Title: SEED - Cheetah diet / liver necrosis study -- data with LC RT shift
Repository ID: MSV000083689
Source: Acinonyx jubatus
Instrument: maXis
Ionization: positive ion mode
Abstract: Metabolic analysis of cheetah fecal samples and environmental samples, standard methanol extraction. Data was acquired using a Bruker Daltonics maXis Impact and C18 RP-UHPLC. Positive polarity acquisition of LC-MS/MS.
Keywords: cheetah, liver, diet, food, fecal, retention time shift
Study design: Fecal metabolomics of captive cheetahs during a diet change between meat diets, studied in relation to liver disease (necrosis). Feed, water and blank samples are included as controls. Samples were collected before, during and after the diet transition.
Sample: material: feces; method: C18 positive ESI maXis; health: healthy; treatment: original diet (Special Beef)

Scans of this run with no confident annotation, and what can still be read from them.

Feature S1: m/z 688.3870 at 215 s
mz 309.1237; h 100; annotation C18H17N2O3+ / mz 242.1500; h 47; annotation C11H20N3O3+ / mz 283.1425; h 47; annotation C17H19N2O2+ / mz 175.0862; h 36; annotation C10H11N2O+ / mz 120.0807; h 36; annotation C8H10N+ / mz 292.0952; h 27; annotation C18H14NO3+ / mz 371.1923; h 24 / mz 219.1333; h 23; annotation C9H19N2O4+ / mz 162.0542; h 17; annotation C9H8NO2+ / mz 310.1257; h 16 / mz 258.1078; h 15 / mz 440.2166; h 15; annotation C21H32N2O8+• / mz 131.1174; h 14; annotation C6H15N2O+ / mz 173.0921; h 14; annotation C7H13N2O3+ / mz 539.2794; h 14; annotation C24H39N6O8+ / mz 396.1541; h 14; annotation C18H24N2O8+• / mz 458.2230; h 13; annotation C19H32N5O8+ / mz 222.0764; h 13 / mz 86.0970; h 12; annotation C5H12N+ / mz 136.0745; h 12 / mz 688.3890; h 12; annotation C30H54N7O11+ precursor / mz 298.1411; h 12; annotation C14H16N7O+ / mz 327.1341; h 12 / mz 527.2436; h 10; annotation C22H35N6O9+ / mz 316.1490; h 10; annotation C13H22N3O6+ / mz 264.1028; h 10 / mz 132.1014; h 10; annotation C6H14NO2+ / mz 147.0900; h 9 / mz 205.0976; h 8; annotation C11H13N2O2+ / mz 194.0812; h 8; annotation C10H12NO3+ / mz 249.0850; h 8 / mz 189.0877; h 8; annotation C8H9N6+ / mz 281.1221; h 8; annotation C11H21O8+ / mz 155.0811; h 8; annotation C7H11N2O2+ / mz 557.2925; h 7 / mz 230.1127; h 7; annotation C9H16N3O4+
Call: Ion formula probably C30H54N7O11+. (p = 0.53)

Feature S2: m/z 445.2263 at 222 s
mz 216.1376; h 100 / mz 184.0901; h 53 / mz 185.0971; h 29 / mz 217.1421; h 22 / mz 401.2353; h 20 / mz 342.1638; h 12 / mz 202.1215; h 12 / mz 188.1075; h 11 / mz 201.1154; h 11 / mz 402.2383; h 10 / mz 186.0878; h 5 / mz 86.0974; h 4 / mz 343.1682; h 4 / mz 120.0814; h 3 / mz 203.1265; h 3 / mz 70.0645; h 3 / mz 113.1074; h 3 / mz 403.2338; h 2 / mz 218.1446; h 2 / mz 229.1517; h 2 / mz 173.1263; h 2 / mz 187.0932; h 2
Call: Neutral losses: CO2 to 401.2353. Candidate ion formulas, none certain: C23H33N4O3S+ (score 0.13, explains 85%). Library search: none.

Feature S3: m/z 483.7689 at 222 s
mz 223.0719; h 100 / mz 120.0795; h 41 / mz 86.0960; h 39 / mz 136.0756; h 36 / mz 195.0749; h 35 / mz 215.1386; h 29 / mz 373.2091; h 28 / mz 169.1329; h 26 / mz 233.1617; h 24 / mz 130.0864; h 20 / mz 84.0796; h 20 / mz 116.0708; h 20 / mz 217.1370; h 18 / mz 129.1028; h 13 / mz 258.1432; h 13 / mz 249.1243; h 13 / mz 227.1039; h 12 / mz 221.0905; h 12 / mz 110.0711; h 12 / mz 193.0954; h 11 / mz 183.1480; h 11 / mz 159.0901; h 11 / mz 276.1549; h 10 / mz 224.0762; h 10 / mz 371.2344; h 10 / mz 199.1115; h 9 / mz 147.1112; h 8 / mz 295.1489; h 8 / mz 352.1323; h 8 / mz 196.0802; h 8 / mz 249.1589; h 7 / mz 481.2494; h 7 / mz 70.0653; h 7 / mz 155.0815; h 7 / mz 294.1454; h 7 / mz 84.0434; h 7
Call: By mass alone: 136.0756 C8H10NO+, 130.0864 C6H12NO2+, 129.1028 C6H13N2O+, 116.0708 C5H10NO2+, 86.0960 C5H12N+, 84.0434 C4H6NO+, 70.0653 C4H8N+. No formula scored well. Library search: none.

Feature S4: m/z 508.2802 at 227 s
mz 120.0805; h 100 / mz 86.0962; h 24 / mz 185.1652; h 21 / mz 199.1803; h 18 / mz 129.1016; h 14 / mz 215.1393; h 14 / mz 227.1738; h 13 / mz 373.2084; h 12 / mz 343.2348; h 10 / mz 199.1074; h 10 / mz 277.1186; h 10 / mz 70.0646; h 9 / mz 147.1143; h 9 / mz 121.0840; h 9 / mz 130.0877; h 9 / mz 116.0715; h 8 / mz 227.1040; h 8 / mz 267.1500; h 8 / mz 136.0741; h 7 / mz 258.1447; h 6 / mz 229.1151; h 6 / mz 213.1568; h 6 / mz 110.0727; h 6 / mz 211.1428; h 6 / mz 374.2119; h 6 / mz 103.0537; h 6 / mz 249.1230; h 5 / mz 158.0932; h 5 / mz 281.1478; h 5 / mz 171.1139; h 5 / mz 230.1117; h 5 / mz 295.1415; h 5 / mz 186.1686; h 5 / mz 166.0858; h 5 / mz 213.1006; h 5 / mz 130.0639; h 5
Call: By mass alone: 120.0805 C8H10N+, 103.0537 C8H7+, 86.0962 C5H12N+, 70.0646 C4H8N+. Candidate ion formulas, none certain: C29H38N3O5+ (score 0.23, explains 80%). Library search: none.

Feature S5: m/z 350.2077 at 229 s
mz 157.1333; h 100; annotation C8H17N2O+ / mz 86.0962; h 92; annotation C5H12N+ / mz 120.0806; h 77; annotation C8H10N+ / mz 166.0861; h 33; annotation C9H12NO2+ / mz 158.1354; h 12 / mz 110.0706; h 10; annotation C5H8N3+ / mz 167.0869; h 8 / mz 279.1759; h 7 / mz 103.0529; h 7 / mz 130.0873; h 7 / mz 188.0732; h 6 / mz 87.1000; h 6 / mz 275.1035; h 4 / mz 130.0631; h 4 / mz 205.0936; h 4 / mz 233.1610; h 4 / mz 348.2169; h 4
Call: Tentatively Ile-Ala-Phe, CCC(C)C(N)C(=O)NC(C)C(=O)NC(Cc1ccccc1)C(=O)O or a related isomer (C18H27N3O4, [M+H]+). (p = 0.69).
Ranked candidates for C18H27N3O4 [M+H]+: Ile-Ala-Phe, CCC(C)C(N)C(=O)NC(C)C(=O)NC(Cc1ccccc1)C(=O)O (0.69) | Leu-Ala-Phe, CC(C)CC(N)C(=O)NC(C)C(=O)NC(Cc1ccccc1)C(=O)O (0.06) | something else (0.25)

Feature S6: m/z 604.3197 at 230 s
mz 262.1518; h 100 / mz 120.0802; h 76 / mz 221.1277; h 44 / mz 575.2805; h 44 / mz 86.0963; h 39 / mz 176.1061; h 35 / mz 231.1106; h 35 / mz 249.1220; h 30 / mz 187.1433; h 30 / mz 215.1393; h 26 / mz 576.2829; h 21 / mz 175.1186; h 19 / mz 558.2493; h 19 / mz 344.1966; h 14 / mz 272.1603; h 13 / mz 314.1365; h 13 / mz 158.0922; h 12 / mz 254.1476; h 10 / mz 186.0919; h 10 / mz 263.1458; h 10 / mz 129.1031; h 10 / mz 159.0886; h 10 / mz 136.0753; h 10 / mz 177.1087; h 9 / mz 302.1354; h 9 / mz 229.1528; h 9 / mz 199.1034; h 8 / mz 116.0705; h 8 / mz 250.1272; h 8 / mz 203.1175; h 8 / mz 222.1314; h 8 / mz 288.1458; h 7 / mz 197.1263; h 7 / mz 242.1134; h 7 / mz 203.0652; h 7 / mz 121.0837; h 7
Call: By mass alone: 120.0802 C8H10N+, 116.0705 C5H10NO2+, 86.0963 C5H12N+. No formula scored well. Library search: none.

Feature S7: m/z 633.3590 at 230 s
mz 169.1332; h 100; annotation C9H17N2O+ / mz 197.1282; h 88; annotation C10H17N2O2+ / mz 296.1952; h 37 / mz 129.1018; h 32; annotation C6H13N2O+ / mz 70.0644; h 29; annotation C4H8N+ / mz 318.1408; h 29; annotation C11H20N5O6+ / mz 230.1174; h 23; annotation C14H16NO2+ / mz 120.0790; h 23 / mz 136.0762; h 22; annotation C8H10NO+ / mz 516.2812; h 20; annotation C26H38N5O6+ / mz 198.1315; h 20 / mz 217.1544; h 20; annotation C10H21N2O3+ / mz 413.2755; h 19; annotation C20H37N4O5+ / mz 255.0642; h 18; annotation C15H11O4+ / mz 215.1394; h 18; annotation C10H19N2O3+ / mz 170.1366; h 17 / mz 86.0960; h 17; annotation C5H12N+ / mz 417.2080; h 16; annotation C16H29N6O7+ / mz 221.0911; h 16; annotation C11H13N2O3+ / mz 189.0854; h 16 / mz 116.0694; h 16 / mz 193.0953; h 15; annotation C8H11N5O+• / mz 314.1707; h 13; annotation C14H24N3O5+ / mz 229.1188; h 12 / mz 244.1356; h 12 / mz 175.1165; h 12 / mz 187.1099; h 11; annotation C11H13N3+• / mz 183.1478; h 11 / mz 225.1220; h 11; annotation C11H17N2O3+ / mz 313.1555; h 10; annotation C18H21N2O3+ / mz 185.1295; h 10 / mz 173.0912; h 10; annotation C7H13N2O3+ / mz 155.0792; h 9 / mz 301.1554; h 9; annotation C17H21N2O3+ / mz 137.0755; h 9 / mz 199.1781; h 9
Call: C31H49N6O8+; most likely C31H48N6O8 as [M+H]+. No structure assigned. (p = 0.89).
Ranked candidates for C31H48N6O8 [M+H]+: CC(C)C(NC(=O)C(NC(=O)C(NC(=O)C1CCCN1C(=O)C(Cc1ccc(O)cc1)NC(=O)CN)C(C)C)C(C)C)C(=O)O (in silico) (0.20) | something else (0.80)

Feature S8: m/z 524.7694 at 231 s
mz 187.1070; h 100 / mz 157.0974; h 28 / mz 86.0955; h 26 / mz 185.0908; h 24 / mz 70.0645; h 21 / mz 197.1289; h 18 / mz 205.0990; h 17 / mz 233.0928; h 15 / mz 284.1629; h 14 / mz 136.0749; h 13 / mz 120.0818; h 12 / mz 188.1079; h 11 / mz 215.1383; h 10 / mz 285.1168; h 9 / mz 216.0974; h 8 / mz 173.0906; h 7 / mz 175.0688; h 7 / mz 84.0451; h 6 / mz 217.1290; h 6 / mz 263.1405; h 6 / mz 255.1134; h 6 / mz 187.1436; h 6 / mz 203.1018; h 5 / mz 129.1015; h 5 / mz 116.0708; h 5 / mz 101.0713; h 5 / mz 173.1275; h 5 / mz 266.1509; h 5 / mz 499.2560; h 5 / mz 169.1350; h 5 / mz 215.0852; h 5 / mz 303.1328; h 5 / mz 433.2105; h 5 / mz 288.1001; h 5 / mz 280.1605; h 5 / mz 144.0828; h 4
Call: By mass alone: 116.0708 C5H10NO2+, 101.0713 C4H9N2O+, 86.0955 C5H12N+, 84.0451 C4H6NO+, 70.0645 C4H8N+. No formula scored well. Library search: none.

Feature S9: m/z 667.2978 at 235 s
mz 337.1191; h 100; annotation C19H17N2O4+ / mz 510.2220; h 65; annotation C27H32N3O7+ / mz 338.1251; h 36 / mz 478.1987; h 36 / mz 369.1429; h 32; annotation C20H21N2O5+ / mz 339.1324; h 30; annotation C19H19N2O4+ / mz 511.2245; h 27 / mz 371.1588; h 24; annotation C20H23N2O5+ / mz 452.2149; h 22 / mz 635.2742; h 21 / mz 230.1158; h 21; annotation C12H14N4O+• / mz 136.0754; h 21; annotation C8H10NO+ / mz 185.1659; h 20 / mz 173.0897; h 20 / mz 86.0958; h 19; annotation C5H12N+ / mz 370.1542; h 18; annotation C23H20N3O2+ / mz 166.0865; h 18; annotation C9H12NO2+ / mz 479.1967; h 16 / mz 636.2830; h 14 / mz 129.1029; h 14; annotation C6H13N2O+ / mz 189.0890; h 13; annotation C10H11N3O+• / mz 116.0707; h 13; annotation C5H10NO2+ / mz 155.0812; h 12; annotation C7H11N2O2+ / mz 599.2482; h 12; annotation C33H35N4O7+ (loss of CH8O3) / mz 311.1359; h 10 / mz 459.1725; h 10; annotation C18H27N4O10+ / mz 297.1219; h 10; annotation C17H17N2O3+ / mz 372.1596; h 10 / mz 213.1599; h 10; annotation C11H21N2O2+ / mz 340.1437; h 10; annotation C22H18N3O+ / mz 617.2568; h 10; annotation C33H37N4O8+ (loss of CH6O2) / mz 345.1435; h 9; annotation C18H21N2O5+ / mz 458.1695; h 9; annotation C26H24N3O5+ / mz 180.1039; h 8 / mz 173.1256; h 8 / mz 120.0808; h 8; annotation C8H10N+
Call: Ion formula probably C34H43N4O10+. (p = 0.62)

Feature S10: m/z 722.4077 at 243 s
mz 258.1444; h 100 / mz 240.1340; h 89; annotation C11H18N3O3+ / mz 371.2288; h 86 / mz 86.0965; h 32; annotation C5H12N+ / mz 301.0593; h 29 / mz 343.2361; h 24 / mz 247.1088; h 24; annotation C16H13N3+• / mz 261.0951; h 23 / mz 283.0473; h 23 / mz 199.1791; h 21 / mz 265.0379; h 20 / mz 484.3115; h 20 / mz 372.2310; h 19 / mz 181.0495; h 18; annotation C9H9O4+ / mz 259.1490; h 17 / mz 230.1161; h 16; annotation C14H16NO2+ / mz 445.0800; h 14 / mz 428.2480; h 14 / mz 374.1780; h 14 / mz 215.1405; h 13; annotation C13H17N3+• / mz 241.1394; h 13 / mz 136.0760; h 12; annotation C8H10NO+ / mz 456.3160; h 12 / mz 227.1791; h 12; annotation C17H23+ / mz 171.1127; h 11; annotation C8H15N2O2+ / mz 173.0941; h 9 / mz 201.1232; h 9; annotation C9H17N2O3+ / mz 230.1477; h 9 / mz 410.2368; h 9 / mz 120.0798; h 9; annotation C8H10N+ / mz 463.0683; h 9 / mz 297.1602; h 9; annotation C18H21N2O2+ / mz 169.0988; h 8 / mz 446.0890; h 8 / mz 353.2226; h 8; annotation C22H29N2O2+ / mz 148.0594; h 7; annotation C5H10NO4+
Call: C34H56N7O10+; most likely C34H55N7O10 as [M+H]+. No structure assigned. Class: Polypeptides. (p = 0.89)

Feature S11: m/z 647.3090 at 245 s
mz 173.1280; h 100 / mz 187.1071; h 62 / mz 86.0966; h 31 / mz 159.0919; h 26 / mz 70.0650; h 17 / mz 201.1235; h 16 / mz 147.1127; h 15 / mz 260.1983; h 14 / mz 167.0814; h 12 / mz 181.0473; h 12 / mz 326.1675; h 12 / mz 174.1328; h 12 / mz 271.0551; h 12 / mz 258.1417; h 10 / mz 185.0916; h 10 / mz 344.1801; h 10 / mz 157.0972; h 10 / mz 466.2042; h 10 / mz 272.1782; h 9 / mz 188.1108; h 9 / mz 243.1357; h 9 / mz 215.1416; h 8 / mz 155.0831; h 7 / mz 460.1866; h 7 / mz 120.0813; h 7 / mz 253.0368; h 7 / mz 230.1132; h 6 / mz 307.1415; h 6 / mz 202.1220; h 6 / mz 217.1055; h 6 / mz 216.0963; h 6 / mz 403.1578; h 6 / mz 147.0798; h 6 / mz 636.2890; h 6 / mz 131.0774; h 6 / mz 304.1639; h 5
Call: By mass alone: 147.1127 C6H15N2O2+, 120.0813 C8H10N+, 86.0966 C5H12N+, 70.0650 C4H8N+. No formula scored well. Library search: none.

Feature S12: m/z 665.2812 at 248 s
mz 615.2418; h 100; annotation C33H35N4O8+ (loss of CH6O2) / mz 474.1647; h 89; annotation C26H24N3O6+ / mz 475.1728; h 79 / mz 313.1184; h 45; annotation C17H17N2O4+ / mz 303.1330; h 45; annotation C16H19N2O4+ / mz 140.0698; h 38; annotation C7H10NO2+ / mz 646.2489; h 37 / mz 616.2431; h 36 / mz 345.1437; h 30; annotation C18H21N2O5+ / mz 663.1580; h 29 / mz 476.1817; h 28; annotation C26H26N3O6+ / mz 181.0493; h 26; annotation C9H9O4+ / mz 204.0653; h 26; annotation C11H10NO3+ / mz 416.1569; h 21; annotation C21H24N2O7+• / mz 433.1675; h 21; annotation C17H27N3O10+• / mz 174.0539; h 17; annotation C10H8NO2+ / mz 460.1631; h 17; annotation C26H24N2O6+• / mz 285.1205; h 17; annotation C13H19NO6+• / mz 206.0832; h 14; annotation C14H10N2+• / mz 483.1109; h 13 / mz 446.1722; h 13 / mz 507.2021; h 13; annotation C29H31O8+ / mz 287.0968; h 11 / mz 647.2738; h 11 / mz 434.1721; h 10 / mz 120.0806; h 10; annotation C8H10N+ / mz 253.0357; h 10 / mz 86.0962; h 9; annotation C5H12N+ / mz 617.2461; h 9 / mz 70.0652; h 9; annotation C4H8N+ / mz 415.1620; h 9 / mz 461.1752; h 8; annotation C31H25O4+ / mz 478.1913; h 8 / mz 574.2325; h 8 / mz 155.0812; h 8; annotation C7H11N2O2+ / mz 346.1439; h 8
Call: C34H41N4O10+; most likely C34H40N4O10 as [M+H]+. No structure assigned. (p = 0.90)

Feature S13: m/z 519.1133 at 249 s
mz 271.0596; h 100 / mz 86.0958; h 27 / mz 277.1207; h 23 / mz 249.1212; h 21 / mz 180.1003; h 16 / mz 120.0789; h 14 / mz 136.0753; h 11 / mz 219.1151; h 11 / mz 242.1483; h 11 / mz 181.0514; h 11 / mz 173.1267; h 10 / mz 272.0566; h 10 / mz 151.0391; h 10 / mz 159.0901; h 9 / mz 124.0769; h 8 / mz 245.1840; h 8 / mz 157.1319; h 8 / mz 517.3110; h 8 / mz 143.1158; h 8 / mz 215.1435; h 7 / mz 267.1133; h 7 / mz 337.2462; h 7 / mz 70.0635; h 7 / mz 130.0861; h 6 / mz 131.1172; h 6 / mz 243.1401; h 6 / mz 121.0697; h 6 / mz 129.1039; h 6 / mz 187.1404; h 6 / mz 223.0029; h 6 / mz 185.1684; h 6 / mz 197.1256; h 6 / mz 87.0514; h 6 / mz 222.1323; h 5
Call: By mass alone: 130.0861 C6H12NO2+, 86.0958 C5H12N+. No formula scored well. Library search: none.

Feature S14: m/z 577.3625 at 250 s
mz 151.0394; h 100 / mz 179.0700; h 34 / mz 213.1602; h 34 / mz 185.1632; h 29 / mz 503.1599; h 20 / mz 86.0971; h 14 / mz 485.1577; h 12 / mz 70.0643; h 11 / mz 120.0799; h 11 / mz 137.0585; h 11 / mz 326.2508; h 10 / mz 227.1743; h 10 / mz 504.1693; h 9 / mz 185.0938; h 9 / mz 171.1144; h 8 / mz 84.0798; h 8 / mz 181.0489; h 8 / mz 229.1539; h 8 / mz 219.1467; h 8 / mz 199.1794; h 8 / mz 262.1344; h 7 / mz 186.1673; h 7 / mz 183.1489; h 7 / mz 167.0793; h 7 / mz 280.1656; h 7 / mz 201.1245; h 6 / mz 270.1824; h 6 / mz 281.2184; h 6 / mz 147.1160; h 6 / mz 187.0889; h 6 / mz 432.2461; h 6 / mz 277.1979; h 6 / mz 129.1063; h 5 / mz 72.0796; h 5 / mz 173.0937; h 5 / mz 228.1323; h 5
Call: By mass alone: 147.1160 C11H15+, 120.0799 C8H10N+, 86.0971 C5H12N+, 84.0798 C5H10N+, 70.0643 C4H8N+. No formula scored well. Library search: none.

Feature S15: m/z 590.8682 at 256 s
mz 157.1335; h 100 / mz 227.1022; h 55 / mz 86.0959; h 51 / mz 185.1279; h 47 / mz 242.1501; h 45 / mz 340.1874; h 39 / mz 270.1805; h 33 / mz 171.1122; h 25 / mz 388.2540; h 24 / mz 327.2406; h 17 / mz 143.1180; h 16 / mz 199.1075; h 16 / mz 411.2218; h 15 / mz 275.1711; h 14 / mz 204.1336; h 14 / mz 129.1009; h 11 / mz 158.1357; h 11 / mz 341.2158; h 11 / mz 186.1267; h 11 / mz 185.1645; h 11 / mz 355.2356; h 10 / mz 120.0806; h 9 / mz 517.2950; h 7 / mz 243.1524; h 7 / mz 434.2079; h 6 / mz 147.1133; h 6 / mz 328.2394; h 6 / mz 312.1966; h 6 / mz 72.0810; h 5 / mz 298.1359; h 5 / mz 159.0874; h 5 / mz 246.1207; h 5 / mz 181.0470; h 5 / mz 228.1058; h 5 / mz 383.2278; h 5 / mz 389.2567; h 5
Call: By mass alone: 157.1335 C8H17N2O+, 143.1180 C7H15N2O+, 120.0806 C8H10N+, 86.0959 C5H12N+, 72.0810 C4H10N+. No formula scored well. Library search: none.

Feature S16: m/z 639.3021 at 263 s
mz 345.1457; h 100 / mz 346.1473; h 24 / mz 339.0912; h 23 / mz 447.2387; h 19 / mz 429.2281; h 16 / mz 207.0332; h 15 / mz 189.0207; h 11 / mz 415.2295; h 10 / mz 465.2610; h 8 / mz 466.2604; h 8 / mz 229.1543; h 7; annotation C11H21N2O3+ / mz 129.1011; h 7; annotation C6H13N2O+ / mz 215.1398; h 7 / mz 155.0790; h 7 / mz 448.2416; h 6 / mz 225.0430; h 6 / mz 597.3077; h 6 / mz 514.2131; h 6 / mz 347.1526; h 5 / mz 409.1993; h 5; annotation C25H29O5+ / mz 340.0919; h 5 / mz 580.2899; h 4 / mz 411.2204; h 4 / mz 543.0833; h 4 / mz 470.2263; h 4; annotation C25H32N3O6+ / mz 579.2972; h 4 / mz 116.0713; h 3 / mz 166.0849; h 3 / mz 173.0869; h 3 / mz 157.0979; h 3 / mz 230.1174; h 3 / mz 302.1502; h 3 / mz 188.0720; h 3 / mz 636.3132; h 3
Call: C33H43N4O9+; most likely C33H42N4O9 as [M+H]+. No structure assigned. Class: Tetrapyrroles and derivatives. A better scan would help confirm this. (p = 0.72)
